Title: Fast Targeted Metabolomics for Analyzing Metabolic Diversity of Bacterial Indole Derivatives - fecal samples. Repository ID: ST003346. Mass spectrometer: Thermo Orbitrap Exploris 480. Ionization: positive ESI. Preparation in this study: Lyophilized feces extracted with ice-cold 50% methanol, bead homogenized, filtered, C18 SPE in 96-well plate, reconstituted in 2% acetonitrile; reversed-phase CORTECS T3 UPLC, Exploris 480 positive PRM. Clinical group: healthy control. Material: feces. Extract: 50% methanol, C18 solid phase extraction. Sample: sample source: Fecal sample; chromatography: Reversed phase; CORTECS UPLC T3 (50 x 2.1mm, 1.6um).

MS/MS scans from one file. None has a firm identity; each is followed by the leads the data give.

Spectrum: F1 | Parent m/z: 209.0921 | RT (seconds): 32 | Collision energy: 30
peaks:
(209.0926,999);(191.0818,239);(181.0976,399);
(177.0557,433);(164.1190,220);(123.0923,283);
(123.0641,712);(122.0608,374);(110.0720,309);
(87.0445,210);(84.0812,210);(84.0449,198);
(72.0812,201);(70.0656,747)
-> Precursor loses H2O to 191.0818, CO to 181.0976, C3H2O3 to 123.0923. Likely formula C10H12N2O3 ([M+H]+, ion C10H13N2O3+).

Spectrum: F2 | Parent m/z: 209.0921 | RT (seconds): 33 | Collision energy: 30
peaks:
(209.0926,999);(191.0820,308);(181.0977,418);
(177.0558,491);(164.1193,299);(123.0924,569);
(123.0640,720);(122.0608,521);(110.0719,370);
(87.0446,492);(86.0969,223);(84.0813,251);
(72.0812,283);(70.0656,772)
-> Precursor loses H2O to 191.0820, CO to 181.0977, C3H2O3 to 123.0924. Likely formula C10H12N2O3 ([M+H]+, ion C10H13N2O3+).

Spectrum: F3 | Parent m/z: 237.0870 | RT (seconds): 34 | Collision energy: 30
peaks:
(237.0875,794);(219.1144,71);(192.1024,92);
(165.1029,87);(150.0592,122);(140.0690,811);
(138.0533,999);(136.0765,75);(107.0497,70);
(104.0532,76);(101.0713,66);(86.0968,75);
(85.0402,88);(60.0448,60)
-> Best ion formula, uncertain: C9H14N2NaO4+.

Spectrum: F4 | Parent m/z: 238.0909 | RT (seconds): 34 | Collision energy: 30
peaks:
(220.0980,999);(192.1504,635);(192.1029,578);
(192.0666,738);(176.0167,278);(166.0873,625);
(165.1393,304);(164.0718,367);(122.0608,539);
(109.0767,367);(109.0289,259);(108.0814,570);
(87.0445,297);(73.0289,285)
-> Low-mass fragments fit 166.0873 C9H12NO2+, 122.0608 C7H8NO+, 109.0289 C6H5O2+, 108.0814 C7H10N+, 87.0445 C4H7O2+, 73.0289 C3H5O2+. No formula scored well. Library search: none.

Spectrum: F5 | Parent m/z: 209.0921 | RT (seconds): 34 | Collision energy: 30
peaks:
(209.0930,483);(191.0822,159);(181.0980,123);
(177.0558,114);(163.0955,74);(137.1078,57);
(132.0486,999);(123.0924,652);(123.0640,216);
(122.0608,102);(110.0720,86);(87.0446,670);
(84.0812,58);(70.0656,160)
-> Precursor loses H2O to 191.0822, CO to 181.0980, C3H2O3 to 123.0924. Composition C10H13N2O3+; not identified further.

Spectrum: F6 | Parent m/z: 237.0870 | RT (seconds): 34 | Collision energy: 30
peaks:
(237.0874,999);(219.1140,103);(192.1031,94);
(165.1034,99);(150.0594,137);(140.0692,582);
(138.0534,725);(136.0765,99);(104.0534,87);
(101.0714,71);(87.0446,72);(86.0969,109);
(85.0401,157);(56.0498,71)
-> Low-mass fragments fit 165.1034 C9H13N2O+, 136.0765 C8H10NO+, 101.0714 C4H9N2O+, 87.0446 C4H7O2+, 86.0969 C5H12N+, 85.0401 C3H5N2O+, 56.0498 C3H6N+. Often a marker: 86.0969 (leucine or isoleucine immonium); isomers are possible. No formula scored well. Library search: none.

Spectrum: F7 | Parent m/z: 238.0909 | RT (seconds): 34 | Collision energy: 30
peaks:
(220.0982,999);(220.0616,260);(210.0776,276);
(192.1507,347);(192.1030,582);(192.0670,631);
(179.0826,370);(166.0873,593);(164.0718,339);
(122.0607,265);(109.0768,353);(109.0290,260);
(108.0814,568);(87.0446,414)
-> Low-mass fragments fit 166.0873 C9H12NO2+, 122.0607 C7H8NO+, 109.0290 C6H5O2+, 108.0814 C7H10N+, 87.0446 C4H7O2+. No formula scored well. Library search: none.

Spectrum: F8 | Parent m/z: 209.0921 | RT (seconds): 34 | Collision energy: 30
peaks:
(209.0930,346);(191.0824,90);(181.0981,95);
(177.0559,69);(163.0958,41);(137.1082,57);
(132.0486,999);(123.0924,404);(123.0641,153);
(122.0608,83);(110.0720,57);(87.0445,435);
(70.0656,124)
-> Precursor loses C3H2O3 to 123.0924. Best ion formula, uncertain: C10H13N2O3+. This scan alone may not settle the call.

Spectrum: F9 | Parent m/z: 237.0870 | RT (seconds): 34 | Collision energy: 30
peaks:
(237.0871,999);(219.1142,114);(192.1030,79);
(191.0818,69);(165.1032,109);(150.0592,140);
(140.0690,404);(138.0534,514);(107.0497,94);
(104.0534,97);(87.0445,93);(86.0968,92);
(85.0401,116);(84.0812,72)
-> Precursor loses CH2O2 to 191.0818. Best ion formula, uncertain: C11H13N2O4+. This scan alone may not settle the call.

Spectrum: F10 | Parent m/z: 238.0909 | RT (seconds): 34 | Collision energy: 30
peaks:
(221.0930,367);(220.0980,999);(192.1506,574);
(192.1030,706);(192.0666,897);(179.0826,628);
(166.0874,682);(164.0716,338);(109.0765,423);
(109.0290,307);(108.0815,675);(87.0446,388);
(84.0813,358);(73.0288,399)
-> Low-mass fragments fit 166.0874 C9H12NO2+, 109.0290 C6H5O2+, 108.0815 C7H10N+, 87.0446 C4H7O2+, 84.0813 C5H10N+, 73.0288 C3H5O2+. Often a marker: 84.0813 (lysine or pipecolate immonium); isomers are possible. No formula scored well. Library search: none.

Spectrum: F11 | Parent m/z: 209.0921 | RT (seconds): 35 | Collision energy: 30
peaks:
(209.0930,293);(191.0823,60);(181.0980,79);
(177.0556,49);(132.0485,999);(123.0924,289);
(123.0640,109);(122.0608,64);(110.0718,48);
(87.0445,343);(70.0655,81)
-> Precursor loses C3H2O3 to 123.0924. Best ion formula, uncertain: C10H13N2O3+. This scan alone may not settle the call.

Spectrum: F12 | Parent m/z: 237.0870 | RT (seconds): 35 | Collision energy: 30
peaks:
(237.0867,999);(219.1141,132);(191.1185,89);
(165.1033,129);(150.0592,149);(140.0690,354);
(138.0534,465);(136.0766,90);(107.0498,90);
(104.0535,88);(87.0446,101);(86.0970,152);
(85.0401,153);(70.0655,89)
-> Best ion formula, uncertain: C11H13N2O4+. This scan alone may not settle the call.

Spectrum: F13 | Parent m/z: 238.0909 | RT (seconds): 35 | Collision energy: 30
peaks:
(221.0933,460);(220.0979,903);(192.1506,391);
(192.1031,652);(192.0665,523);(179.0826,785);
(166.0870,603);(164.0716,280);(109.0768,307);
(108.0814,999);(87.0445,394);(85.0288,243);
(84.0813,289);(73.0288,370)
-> Low-mass fragments fit 108.0814 C7H10N+, 87.0445 C4H7O2+, 85.0288 C4H5O2+, 84.0813 C5H10N+, 73.0288 C3H5O2+. Often a marker: 84.0813 (lysine or pipecolate immonium); isomers are possible. No formula scored well. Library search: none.

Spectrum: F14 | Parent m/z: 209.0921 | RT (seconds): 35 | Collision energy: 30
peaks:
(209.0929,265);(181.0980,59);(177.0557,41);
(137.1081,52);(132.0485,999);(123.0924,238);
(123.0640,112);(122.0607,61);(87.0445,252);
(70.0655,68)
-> Precursor loses C3H2O3 to 123.0924. Best ion formula, uncertain: C10H13N2O3+. This scan alone may not settle the call.

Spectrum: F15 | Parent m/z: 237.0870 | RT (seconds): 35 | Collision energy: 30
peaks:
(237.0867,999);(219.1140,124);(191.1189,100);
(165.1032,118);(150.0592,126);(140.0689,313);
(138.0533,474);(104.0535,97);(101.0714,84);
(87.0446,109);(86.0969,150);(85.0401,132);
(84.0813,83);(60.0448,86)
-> Best ion formula, uncertain: C11H13N2O4+. This scan alone may not settle the call.
